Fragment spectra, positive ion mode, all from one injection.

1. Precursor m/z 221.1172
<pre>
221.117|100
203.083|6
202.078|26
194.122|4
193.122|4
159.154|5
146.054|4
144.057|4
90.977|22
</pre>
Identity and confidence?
Ion formula probably C13H17O3+. May be an in-source fragment. It comes off at 24.9 min. CE 23.

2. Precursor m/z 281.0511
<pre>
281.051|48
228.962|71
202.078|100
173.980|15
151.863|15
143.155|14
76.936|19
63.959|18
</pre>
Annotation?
Likely inorganic or metal-containing ion. It comes off at 24.9 min. CE 23.

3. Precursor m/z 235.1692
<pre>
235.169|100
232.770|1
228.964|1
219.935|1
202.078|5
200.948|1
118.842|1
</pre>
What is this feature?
Ion formula probably C15H23O2+. This scan alone may not settle the call. It comes off at 24.9 min. CE 23.

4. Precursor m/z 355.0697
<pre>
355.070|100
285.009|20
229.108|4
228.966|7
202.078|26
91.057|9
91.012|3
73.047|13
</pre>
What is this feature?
Likely siloxane background ion. It comes off at 24.9 min. CE 23.

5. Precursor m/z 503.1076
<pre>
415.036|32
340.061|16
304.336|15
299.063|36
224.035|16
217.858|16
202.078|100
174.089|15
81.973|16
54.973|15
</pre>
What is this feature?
Likely siloxane background ion. This scan alone may not settle the call. It comes off at 24.9 min. CE 23.

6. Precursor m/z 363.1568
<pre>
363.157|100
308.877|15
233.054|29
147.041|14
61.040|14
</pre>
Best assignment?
Ion formula probably C21H24NaO4+. This ion alone may not settle the call. It comes off at 24.9 min. CE 23.

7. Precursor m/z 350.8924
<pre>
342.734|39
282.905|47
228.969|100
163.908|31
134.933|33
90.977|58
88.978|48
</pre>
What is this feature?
Likely inorganic or metal-containing ion. It comes off at 24.9 min. CE 23.

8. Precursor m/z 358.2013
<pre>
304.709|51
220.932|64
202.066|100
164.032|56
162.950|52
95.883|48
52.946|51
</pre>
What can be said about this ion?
Ion formula probably C21H28NO4+. This scan alone may not settle the call. Much of the strong signal is not assigned to this ion. It comes off at 24.9 min. CE 23.

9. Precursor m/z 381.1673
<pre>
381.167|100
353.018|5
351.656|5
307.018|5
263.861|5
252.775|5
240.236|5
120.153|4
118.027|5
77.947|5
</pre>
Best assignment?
Ion formula C21H26NaO5+; adduct and structure open. This scan alone may not settle the call. It comes off at 24.9 min. CE 23.

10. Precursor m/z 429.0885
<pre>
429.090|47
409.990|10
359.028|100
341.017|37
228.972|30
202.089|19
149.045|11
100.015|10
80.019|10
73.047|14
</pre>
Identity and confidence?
Likely siloxane background ion. It comes off at 25.0 min. CE 23.

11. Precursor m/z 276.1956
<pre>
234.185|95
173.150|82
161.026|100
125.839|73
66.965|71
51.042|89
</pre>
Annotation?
Ion C17H26NO2+, likely [M+H]+ of C17H25NO2; structure open. Much of the strong signal is not assigned to this ion. It comes off at 25.0 min. CE 23.

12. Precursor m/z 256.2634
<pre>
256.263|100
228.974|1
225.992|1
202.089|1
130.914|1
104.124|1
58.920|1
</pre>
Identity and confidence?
Ion formula probably C16H34NO+. It comes off at 25.0 min. CE 23.

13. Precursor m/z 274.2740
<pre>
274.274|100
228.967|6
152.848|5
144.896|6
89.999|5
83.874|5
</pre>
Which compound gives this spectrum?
Ion formula probably C16H36NO2+. It comes off at 25.0 min. CE 23.

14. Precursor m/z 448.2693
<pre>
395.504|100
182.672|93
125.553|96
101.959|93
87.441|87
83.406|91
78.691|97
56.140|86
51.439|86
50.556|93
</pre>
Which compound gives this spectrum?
Ion formula probably C25H38NO6+. This scan alone may not settle the call. Much of the strong signal is not assigned to this ion. It comes off at 25.0 min. CE 23.

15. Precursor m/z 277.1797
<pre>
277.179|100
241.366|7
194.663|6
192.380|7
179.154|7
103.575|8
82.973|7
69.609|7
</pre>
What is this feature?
Ion formula probably C17H25O3+. This scan alone may not settle the call. It comes off at 25.0 min. CE 23.

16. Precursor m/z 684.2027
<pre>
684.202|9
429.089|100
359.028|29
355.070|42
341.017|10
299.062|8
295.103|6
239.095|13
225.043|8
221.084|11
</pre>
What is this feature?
Likely siloxane background ion. It comes off at 25.1 min. CE 23.

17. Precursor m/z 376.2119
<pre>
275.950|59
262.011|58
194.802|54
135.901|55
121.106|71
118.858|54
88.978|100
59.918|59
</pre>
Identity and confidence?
Ion formula probably C21H30NO5+. This ion alone may not settle the call. Much of the strong signal is not assigned to this ion. It comes off at 25.1 min. CE 23.

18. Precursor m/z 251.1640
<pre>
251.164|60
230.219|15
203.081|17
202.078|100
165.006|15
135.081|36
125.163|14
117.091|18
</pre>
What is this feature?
Ion formula probably C15H23O3+. It comes off at 25.1 min. CE 23.

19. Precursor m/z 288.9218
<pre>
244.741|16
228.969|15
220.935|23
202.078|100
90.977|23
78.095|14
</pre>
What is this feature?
Likely inorganic or metal-containing ion. It comes off at 25.1 min. CE 23.

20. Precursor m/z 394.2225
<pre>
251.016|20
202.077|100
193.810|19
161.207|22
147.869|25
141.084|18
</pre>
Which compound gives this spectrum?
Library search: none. Candidate ion formulas, none certain: C21H32NO6+ (31% of fragment height). It comes off at 25.1 min. CE 23.

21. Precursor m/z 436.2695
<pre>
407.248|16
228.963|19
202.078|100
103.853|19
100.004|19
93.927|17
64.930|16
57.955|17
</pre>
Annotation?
Ion formula probably C24H38NO6+. This ion alone may not settle the call. It comes off at 25.1 min. CE 23.

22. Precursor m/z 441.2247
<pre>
441.225|100 [precursor]
255.843|3
228.962|4
202.078|18 [C16H10+•]
165.962|3
102.873|3
</pre>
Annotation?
Ion formula C24H34NaO6+; adduct and structure open. This scan alone may not settle the call. It comes off at 25.1 min. CE 23.
Structure candidates for C24H34O6 [M+Na]+, most likely first: COCC(Cc1ccc(OC)c(OC)c1)C(COC)Cc1ccc(OC)c(OC)c1 24%; not listed 76%

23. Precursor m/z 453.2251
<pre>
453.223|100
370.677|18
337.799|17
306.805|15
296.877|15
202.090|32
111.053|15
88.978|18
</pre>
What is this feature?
Ion formula probably C25H34NaO6+. This scan alone may not settle the call. Much of the strong signal is not assigned to this ion. It comes off at 25.3 min. CE 23.

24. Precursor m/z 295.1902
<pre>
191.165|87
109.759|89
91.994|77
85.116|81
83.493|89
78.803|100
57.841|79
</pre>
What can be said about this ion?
Ion formula probably C17H27O4+. Much of the strong signal is not assigned to this ion. The spectrum may be mixed. It comes off at 25.4 min. CE 23.

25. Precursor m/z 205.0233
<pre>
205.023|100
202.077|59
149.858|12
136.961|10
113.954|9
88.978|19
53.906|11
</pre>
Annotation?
Likely inorganic or metal-containing ion. The spectrum may be mixed. It comes off at 25.4 min. CE 23.

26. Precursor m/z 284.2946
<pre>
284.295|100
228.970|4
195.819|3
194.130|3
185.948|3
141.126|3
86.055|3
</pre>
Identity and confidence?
Ion formula probably C18H38NO+. It comes off at 25.4 min. CE 23.

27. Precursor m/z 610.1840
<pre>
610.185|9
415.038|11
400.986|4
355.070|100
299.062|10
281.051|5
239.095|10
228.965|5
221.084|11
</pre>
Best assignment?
Likely siloxane background ion. It comes off at 25.5 min. CE 23.

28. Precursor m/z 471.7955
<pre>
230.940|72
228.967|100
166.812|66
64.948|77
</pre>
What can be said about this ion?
Likely inorganic or metal-containing ion. It comes off at 25.5 min. CE 23.

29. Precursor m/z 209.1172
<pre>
209.117|100 [precursor]
135.081|71 [C9H11O+ loss of C3H6O2]
50.073|3
</pre>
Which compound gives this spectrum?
Ion C12H17O3+, likely [M+H]+ of C12H16O3; structure open. It comes off at 25.6 min. CE 23.

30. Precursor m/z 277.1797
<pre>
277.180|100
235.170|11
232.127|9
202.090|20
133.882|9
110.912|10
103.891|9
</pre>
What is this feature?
Ion formula probably C17H25O3+. This scan alone may not settle the call. It comes off at 25.6 min. CE 23.

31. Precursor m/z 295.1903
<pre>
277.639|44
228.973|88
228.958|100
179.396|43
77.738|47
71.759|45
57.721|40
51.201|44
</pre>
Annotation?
Ion formula probably C17H27O4+. This scan alone may not settle the call. Much of the strong signal is not assigned to this ion. The spectrum may be mixed. It comes off at 25.6 min. CE 23.

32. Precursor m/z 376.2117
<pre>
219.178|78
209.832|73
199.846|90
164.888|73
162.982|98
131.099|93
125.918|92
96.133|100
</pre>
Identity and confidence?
Ion formula probably C21H30NO5+. This scan alone may not settle the call. Much of the strong signal is not assigned to this ion. It comes off at 25.6 min. CE 23.

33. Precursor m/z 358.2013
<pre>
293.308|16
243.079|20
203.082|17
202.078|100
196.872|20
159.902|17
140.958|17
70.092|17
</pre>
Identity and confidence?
Ion formula probably C21H28NO4+. This ion alone may not settle the call. Much of the strong signal is not assigned to this ion. It comes off at 25.6 min. CE 23.

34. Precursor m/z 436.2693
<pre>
342.135|19
228.964|24
213.997|19
202.078|100 [C16H10+•]
54.975|20
</pre>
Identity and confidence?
Ion formula probably C24H38NO6+. It comes off at 25.7 min. CE 23.

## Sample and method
Species: Homo sapiens
Mass spectrometer: Thermo Orbitrap Exploris 240
Study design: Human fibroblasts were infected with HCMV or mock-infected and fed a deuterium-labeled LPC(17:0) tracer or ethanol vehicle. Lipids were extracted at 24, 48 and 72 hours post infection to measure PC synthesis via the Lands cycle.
Material: cultured fibroblast cells
Strain: HFF-hTERT fibroblasts
Treatment: mock infection
Time: 24 hours post infection
Run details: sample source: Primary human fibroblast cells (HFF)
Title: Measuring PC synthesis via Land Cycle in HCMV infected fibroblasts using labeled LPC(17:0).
